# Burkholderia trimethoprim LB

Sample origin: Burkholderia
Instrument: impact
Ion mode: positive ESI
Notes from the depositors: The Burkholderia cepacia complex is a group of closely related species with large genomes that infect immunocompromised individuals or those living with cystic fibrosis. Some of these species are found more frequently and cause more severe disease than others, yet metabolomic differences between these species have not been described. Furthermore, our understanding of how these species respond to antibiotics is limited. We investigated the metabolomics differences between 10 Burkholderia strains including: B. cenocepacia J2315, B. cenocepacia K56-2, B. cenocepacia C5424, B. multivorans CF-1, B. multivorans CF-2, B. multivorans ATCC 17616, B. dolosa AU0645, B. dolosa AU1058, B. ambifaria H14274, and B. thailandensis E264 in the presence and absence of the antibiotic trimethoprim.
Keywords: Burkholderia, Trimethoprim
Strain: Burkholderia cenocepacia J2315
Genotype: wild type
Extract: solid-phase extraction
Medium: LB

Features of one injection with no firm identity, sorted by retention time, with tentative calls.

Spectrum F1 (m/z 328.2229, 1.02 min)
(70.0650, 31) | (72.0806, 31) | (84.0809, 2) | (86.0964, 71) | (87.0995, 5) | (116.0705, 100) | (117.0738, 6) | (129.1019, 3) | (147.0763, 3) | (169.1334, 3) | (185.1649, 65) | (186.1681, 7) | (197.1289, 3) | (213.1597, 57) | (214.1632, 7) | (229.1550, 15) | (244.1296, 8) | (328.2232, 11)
Tentatively Leu-Val-Pro, CC(C)CC(N)C(=O)NC(C(=O)N1CCCC1C(=O)O)C(C)C or a related isomer (C16H29N3O4, [M+H]+). Likely class: Carboxylic acids and derivatives. (p = 0.52).
Peak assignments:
- 70.0650 C4H8N+
- 72.0806 C4H10N+
- 86.0964 C5H12N+
- 116.0705 C5H10NO2+
- 185.1649 C10H21N2O+
- 213.1597 C11H21N2O2+
- 229.1550 C11H21N2O3+ loss of C5H9NO
- 244.1296 C10H18N3O4+ loss of C6H12
- 328.2232 C16H30N3O4+ (precursor)
Structure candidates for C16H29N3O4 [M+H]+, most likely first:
- 0.10 Ile-Val-Pro, CCC(C)C(N)C(=O)NC(C(=O)N1CCCC1C(=O)O)C(C)C
- 0.08 Val-Ile-Pro, CCC(C)C(NC(=O)C(N)C(C)C)C(=O)N1CCCC1C(=O)O
- 0.06 Leu-Val-Pro, CC(C)CC(N)C(=O)NC(C(=O)N1CCCC1C(=O)O)C(C)C
- 0.04 Val-Leu-Pro, CC(C)CC(NC(=O)C(N)C(C)C)C(=O)N1CCCC1C(=O)O
- 0.72 something else

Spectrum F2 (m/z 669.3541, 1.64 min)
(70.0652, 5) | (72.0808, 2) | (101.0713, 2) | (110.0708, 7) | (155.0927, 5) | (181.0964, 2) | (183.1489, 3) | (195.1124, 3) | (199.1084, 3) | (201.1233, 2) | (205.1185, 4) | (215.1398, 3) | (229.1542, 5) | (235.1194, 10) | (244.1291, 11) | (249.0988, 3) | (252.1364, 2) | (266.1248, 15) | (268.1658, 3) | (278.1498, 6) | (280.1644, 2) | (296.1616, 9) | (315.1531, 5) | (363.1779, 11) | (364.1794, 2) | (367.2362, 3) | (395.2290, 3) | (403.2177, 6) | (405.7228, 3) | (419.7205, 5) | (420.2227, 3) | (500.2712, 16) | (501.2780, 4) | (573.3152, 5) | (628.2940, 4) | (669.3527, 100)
Low-mass fragments fit 155.0927 C6H11N4O+, 110.0708 C5H8N3+, 101.0713 C4H9N2O+, 72.0808 C4H10N+, 70.0652 C4H8N+. Often a marker: 110.0708 (histidine immonium), 70.0652 (proline immonium); isomers are possible.

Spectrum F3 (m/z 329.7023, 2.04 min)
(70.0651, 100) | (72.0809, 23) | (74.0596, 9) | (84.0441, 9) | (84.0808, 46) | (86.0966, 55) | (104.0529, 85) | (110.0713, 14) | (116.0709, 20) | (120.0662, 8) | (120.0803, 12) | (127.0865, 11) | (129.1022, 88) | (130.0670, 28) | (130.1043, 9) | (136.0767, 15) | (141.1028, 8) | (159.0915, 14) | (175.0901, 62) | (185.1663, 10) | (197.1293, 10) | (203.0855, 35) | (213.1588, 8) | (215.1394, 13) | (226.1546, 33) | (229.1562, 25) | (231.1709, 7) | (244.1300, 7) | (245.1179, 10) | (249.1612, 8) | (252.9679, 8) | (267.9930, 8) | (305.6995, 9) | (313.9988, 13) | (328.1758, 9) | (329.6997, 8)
Low-mass fragments fit 129.1022 C6H13N2O+, 127.0865 C6H11N2O+, 120.0803 C8H10N+, 116.0709 C5H10NO2+, 110.0713 C5H8N3+, 86.0966 C5H12N+, 84.0808 C5H10N+, 84.0441 C4H6NO+, 74.0596 C3H8NO+, 72.0809 C4H10N+, 70.0651 C4H8N+. Often a marker: 86.0966 (leucine or isoleucine immonium), 84.0808 (lysine or pipecolate immonium), 70.0651 (proline immonium); isomers are possible.

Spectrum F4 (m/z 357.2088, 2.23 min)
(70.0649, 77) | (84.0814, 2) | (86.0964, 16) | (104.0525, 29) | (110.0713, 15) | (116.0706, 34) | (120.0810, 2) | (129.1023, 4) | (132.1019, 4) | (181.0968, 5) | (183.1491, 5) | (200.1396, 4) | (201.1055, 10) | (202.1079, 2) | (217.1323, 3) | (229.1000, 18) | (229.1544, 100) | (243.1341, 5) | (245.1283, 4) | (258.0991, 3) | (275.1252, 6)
Low-mass fragments fit 116.0706 C5H10NO2+, 110.0713 C5H8N3+, 86.0964 C5H12N+, 70.0649 C4H8N+. Often a marker: 86.0964 (leucine or isoleucine immonium), 70.0649 (proline immonium); isomers are possible.

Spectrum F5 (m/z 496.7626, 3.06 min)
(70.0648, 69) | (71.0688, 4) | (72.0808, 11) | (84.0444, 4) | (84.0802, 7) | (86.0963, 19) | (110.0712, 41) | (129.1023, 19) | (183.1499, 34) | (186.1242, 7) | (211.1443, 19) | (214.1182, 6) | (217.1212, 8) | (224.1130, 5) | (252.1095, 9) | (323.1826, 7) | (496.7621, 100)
Low-mass fragments fit 129.1023 C6H13N2O+, 110.0712 C5H8N3+, 86.0963 C5H12N+, 84.0802 C5H10N+, 84.0444 C4H6NO+, 72.0808 C4H10N+, 70.0648 C4H8N+. Often a marker: 110.0712 (histidine immonium), 86.0963 (leucine or isoleucine immonium), 70.0648 (proline immonium); isomers are possible.

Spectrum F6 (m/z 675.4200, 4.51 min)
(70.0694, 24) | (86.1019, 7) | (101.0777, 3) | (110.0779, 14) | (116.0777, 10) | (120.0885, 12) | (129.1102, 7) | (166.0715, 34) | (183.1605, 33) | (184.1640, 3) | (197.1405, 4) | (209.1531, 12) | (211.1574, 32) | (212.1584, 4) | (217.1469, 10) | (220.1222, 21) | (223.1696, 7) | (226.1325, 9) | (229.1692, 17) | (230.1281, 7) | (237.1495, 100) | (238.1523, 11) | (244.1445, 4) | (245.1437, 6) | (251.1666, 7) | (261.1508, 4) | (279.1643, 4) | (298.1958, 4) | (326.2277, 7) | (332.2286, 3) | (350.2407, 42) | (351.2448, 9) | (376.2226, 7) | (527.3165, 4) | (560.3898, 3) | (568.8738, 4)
Likely formula C33H54N8O7 ([M+H]+, ion C33H55N8O7+). This scan alone may not settle the call. (p = 0.87).
Peak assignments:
- 183.1605 C9H19N4+
- 209.1531 C13H21O2+
- 223.1696 C14H23O2+
- 229.1692 C15H21N2+
- 230.1281 C13H16N3O+
- 326.2277 C13H32N3O6+
- 376.2226 C20H30N3O4+
- 527.3165 C24H43N6O7+

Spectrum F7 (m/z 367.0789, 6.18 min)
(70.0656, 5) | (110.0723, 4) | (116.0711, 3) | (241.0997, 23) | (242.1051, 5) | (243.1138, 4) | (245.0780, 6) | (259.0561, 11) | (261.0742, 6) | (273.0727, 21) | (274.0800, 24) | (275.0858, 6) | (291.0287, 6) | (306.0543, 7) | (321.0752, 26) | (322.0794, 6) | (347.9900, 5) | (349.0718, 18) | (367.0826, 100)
Low-mass fragments fit 116.0711 C5H10NO2+, 70.0656 C4H8N+. Often a marker: 70.0656 (proline immonium); isomers are possible.

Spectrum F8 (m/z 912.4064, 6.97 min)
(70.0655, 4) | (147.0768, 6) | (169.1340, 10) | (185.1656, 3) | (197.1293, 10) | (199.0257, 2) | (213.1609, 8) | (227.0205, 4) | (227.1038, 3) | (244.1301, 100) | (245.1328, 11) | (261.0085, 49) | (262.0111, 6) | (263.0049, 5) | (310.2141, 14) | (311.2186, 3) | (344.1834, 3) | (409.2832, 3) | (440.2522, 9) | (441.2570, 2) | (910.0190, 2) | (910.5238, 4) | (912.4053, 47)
Low-mass fragments fit 169.1340 C9H17N2O+, 147.0768 C5H11N2O3+.

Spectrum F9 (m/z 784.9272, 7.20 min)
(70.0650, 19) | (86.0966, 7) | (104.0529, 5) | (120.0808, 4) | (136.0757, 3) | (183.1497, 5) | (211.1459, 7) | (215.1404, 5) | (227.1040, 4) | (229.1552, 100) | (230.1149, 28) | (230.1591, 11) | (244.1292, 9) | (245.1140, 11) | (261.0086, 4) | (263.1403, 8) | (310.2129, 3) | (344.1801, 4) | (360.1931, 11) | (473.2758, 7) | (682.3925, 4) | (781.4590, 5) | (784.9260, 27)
Low-mass fragments fit 86.0966 C5H12N+, 70.0650 C4H8N+. Often a marker: 70.0650 (proline immonium); isomers are possible.

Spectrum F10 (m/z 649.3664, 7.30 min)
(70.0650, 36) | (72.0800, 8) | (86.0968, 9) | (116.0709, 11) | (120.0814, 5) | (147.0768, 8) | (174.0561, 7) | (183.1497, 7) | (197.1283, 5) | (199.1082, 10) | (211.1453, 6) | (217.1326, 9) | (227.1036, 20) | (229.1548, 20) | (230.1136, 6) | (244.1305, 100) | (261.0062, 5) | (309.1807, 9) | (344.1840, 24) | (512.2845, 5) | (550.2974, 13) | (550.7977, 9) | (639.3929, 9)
Low-mass fragments fit 147.0768 C5H11N2O3+, 116.0709 C5H10NO2+, 86.0968 C5H12N+, 70.0650 C4H8N+. Often a marker: 70.0650 (proline immonium); isomers are possible.

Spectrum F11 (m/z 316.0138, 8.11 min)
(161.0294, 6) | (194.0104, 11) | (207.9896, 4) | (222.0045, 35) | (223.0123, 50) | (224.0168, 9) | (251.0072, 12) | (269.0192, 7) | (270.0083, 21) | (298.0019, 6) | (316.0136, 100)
Losses from the precursor: H2O to 298.0019, CH2O2 to 270.0083.

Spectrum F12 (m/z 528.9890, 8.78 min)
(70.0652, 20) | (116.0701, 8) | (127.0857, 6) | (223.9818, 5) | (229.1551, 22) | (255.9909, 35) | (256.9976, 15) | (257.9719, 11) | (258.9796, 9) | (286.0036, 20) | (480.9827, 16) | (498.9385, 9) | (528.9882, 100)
Losses from the precursor: CH4S to 480.9827. Low-mass fragments fit 116.0701 C5H10NO2+, 70.0652 C4H8N+. Often a marker: 70.0652 (proline immonium); isomers are possible.

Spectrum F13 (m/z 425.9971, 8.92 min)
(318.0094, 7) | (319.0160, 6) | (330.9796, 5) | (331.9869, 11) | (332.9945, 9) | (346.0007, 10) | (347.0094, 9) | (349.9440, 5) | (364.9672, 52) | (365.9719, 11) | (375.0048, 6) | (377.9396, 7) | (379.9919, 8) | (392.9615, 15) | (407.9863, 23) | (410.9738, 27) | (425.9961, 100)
Likely inorganic or metal-containing ion. (p = 0.80)

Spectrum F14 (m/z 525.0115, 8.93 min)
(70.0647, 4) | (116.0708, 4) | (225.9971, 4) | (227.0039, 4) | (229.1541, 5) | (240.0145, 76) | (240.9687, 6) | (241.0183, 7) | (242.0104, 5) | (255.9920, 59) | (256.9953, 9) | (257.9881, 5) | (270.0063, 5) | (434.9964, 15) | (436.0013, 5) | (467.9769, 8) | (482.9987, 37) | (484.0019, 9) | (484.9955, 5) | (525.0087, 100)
Losses from the precursor: C2H2O to 482.9987. Low-mass fragments fit 116.0708 C5H10NO2+.

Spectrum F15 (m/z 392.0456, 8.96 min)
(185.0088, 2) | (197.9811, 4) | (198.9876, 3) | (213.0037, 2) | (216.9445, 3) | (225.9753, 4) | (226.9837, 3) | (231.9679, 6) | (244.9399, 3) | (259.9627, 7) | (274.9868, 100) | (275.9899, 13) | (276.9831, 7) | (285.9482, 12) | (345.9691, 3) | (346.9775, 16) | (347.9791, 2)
Likely inorganic or metal-containing ion. (p = 0.80)
